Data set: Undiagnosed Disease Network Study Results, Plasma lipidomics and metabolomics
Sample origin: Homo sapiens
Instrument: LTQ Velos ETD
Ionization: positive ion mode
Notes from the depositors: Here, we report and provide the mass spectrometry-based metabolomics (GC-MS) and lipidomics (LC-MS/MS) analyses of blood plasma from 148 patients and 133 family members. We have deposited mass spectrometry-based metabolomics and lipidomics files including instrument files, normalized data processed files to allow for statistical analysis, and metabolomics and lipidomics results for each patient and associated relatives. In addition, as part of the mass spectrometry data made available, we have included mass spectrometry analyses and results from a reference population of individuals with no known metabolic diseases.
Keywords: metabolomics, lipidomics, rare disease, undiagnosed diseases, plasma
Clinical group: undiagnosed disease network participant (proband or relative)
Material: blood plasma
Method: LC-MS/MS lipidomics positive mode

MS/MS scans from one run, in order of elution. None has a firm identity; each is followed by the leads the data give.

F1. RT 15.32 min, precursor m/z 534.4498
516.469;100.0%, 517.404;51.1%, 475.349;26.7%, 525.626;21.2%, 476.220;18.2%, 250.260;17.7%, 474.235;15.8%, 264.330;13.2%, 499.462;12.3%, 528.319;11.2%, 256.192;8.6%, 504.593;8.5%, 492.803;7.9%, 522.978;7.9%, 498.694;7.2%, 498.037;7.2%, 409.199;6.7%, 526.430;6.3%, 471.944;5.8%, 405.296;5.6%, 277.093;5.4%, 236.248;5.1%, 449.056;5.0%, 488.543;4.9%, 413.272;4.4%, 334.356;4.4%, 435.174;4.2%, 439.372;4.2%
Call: Ion formula probably C33H60NO4+. This scan alone may not settle the call. Much of the strong signal is not assigned to this ion.

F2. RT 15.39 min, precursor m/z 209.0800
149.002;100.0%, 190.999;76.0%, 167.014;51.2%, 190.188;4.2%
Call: Ion formula probably C11H13O4+. Much of the strong signal is not assigned to this ion.

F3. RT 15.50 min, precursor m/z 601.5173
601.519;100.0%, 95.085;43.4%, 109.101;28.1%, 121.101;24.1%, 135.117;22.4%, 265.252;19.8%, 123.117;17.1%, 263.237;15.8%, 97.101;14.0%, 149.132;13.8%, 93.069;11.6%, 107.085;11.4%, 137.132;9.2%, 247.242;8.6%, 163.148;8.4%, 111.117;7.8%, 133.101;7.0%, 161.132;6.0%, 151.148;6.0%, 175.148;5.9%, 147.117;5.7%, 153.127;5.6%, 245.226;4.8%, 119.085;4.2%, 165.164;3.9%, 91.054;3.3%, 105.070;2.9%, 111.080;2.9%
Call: Likely formula C39H70O5 ([M+H-H2O]+, ion C39H69O4+). Confidence 0.84.
Assigned peaks: 601.519 precursor | 265.252 C18H33O+ | 263.237 C18H31O+ | 247.242 C18H31+ | 245.226 C18H29+ | 175.148 C13H19+ | 165.164 C12H21+ | 163.148 C12H19+ | 161.132 C12H17+ | 153.127 C10H17O+ | 151.148 C11H19+ | 149.132 C11H17+ | 147.117 C11H15+ | 137.132 C10H17+ | 135.117 C10H15+ | 133.101 C10H13+ | 123.117 C9H15+ | 121.101 C9H13+ | 119.085 C9H11+ | 111.117 C8H15+ | 111.080 C7H11O+ | 109.101 C8H13+ | 107.085 C8H11+ | 105.070 C8H9+ | 97.101 C7H13+ | 95.085 C7H11+ | 93.069 C7H9+ | 91.054 C7H7+

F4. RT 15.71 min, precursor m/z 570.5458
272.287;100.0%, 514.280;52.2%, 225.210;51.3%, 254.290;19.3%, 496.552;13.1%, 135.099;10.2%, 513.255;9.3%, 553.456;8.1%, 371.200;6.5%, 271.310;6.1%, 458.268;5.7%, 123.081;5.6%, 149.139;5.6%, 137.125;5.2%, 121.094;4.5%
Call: Small ions: 149.139 C5H17N4O+, 123.081 C8H11O+.

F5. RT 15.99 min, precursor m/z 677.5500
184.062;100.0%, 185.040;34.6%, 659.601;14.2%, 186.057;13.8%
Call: Ion formula probably C37H76N2O6P+. What was isolated is the M+2 isotope of that ion.

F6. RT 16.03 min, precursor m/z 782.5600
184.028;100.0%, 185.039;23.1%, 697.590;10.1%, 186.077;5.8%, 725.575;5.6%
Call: Ion formula probably C44H79NO8P+. What was isolated is the M+2 isotope of that ion. Confidence 0.63.

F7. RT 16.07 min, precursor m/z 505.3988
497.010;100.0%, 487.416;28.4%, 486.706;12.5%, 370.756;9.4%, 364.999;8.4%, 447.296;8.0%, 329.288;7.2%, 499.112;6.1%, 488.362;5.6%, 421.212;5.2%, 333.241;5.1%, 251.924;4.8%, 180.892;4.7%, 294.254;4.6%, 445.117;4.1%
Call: Ion formula probably C30H53N2O4+. This scan alone may not settle the call. Much of the strong signal is not assigned to this ion.

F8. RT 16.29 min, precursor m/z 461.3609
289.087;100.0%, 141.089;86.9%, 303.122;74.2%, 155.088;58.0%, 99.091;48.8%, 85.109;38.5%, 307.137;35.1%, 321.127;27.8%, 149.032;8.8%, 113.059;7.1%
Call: Ion formula probably C29H49O4+. This scan alone may not settle the call. Much of the strong signal is not assigned to this ion.

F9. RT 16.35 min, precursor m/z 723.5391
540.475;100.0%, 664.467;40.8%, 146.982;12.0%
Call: Tentatively the lipid SM 34:2;O2 (C39H77N2O6P, [M+Na]+). Confidence 0.55.
Assigned peaks: 664.467 C36H68NNaO6P+ (loss of C3H9N) | 146.982 C2H5NaO4P+

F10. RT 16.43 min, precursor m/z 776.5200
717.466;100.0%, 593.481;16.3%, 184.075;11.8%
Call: Ion formula probably C44H75NO8P+.

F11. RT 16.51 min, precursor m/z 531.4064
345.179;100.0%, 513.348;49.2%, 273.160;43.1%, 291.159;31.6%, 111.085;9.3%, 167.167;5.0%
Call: Ion formula probably C30H59O5S+. This scan alone may not settle the call. Much of the strong signal is not assigned to this ion.

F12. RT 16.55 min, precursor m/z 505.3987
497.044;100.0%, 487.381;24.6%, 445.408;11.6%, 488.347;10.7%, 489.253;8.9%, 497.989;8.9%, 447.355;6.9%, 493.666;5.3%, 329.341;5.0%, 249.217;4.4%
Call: Ion formula probably C30H53N2O4+. This scan alone may not settle the call.

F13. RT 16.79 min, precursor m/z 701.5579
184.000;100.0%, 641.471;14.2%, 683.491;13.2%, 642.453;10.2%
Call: Probably SM 34:2;O2, C39H77N2O6P, as [M+H]+. This scan alone may not settle the call. Confidence 0.86.
Assigned peaks: 184.000 C3H7NO6P+

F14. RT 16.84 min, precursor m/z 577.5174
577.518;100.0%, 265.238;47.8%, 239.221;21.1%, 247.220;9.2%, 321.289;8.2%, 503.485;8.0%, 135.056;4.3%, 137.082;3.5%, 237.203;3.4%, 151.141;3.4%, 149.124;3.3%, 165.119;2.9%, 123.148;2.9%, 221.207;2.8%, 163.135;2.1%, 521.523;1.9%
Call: Composition C37H69O4+; not identified further. This scan alone may not settle the call.

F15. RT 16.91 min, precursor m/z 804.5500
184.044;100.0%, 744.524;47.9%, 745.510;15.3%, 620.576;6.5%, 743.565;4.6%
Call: Ion formula probably C46H79NO8P+. This scan alone may not settle the call.

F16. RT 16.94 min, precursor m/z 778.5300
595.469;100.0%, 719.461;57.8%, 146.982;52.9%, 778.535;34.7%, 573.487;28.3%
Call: Ion formula probably C42H78NNaO8P+. Confidence 0.51.
Assigned peaks: 778.535 precursor | 719.461 C39H69NaO8P+ (loss of C3H9N) | 573.487 C37H65O4+ | 146.982 C2H5NaO4P+

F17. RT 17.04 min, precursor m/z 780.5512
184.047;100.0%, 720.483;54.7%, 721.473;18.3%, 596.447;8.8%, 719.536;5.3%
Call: Ion formula probably C44H79NO8P+. This scan alone may not settle the call.

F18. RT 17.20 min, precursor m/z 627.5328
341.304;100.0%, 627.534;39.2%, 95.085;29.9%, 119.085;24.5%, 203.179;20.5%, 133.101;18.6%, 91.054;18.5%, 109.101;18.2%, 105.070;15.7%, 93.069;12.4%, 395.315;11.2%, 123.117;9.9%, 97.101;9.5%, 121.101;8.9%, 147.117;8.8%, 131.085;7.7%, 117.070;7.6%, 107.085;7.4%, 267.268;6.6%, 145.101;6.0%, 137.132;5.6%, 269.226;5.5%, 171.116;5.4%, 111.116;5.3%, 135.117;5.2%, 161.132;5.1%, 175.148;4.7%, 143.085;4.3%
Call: Ion formula probably C41H71O4+.
Assigned peaks: 627.534 precursor | 395.315 C24H43O4+ | 341.304 C21H41O3+ | 269.226 C20H29+ | 267.268 C18H35O+ | 203.179 C15H23+ | 175.148 C13H19+ | 171.116 C13H15+ | 161.132 C12H17+ | 147.117 C11H15+ | 145.101 C11H13+ | 143.085 C11H11+ | 137.132 C10H17+ | 135.117 C10H15+ | 133.101 C10H13+ | 131.085 C10H11+ | 123.117 C9H15+ | 121.101 C9H13+ | 119.085 C9H11+ | 117.070 C9H9+ | 111.116 C8H15+ | 109.101 C8H13+ | 107.085 C8H11+ | 105.070 C8H9+ | 97.101 C7H13+ | 95.085 C7H11+ | 93.069 C7H9+ | 91.054 C7H7+

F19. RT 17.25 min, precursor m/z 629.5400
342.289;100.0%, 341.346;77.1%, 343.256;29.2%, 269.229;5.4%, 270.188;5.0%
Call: Ion formula probably C41H71O4+. What was isolated is the M+2 isotope of that ion.
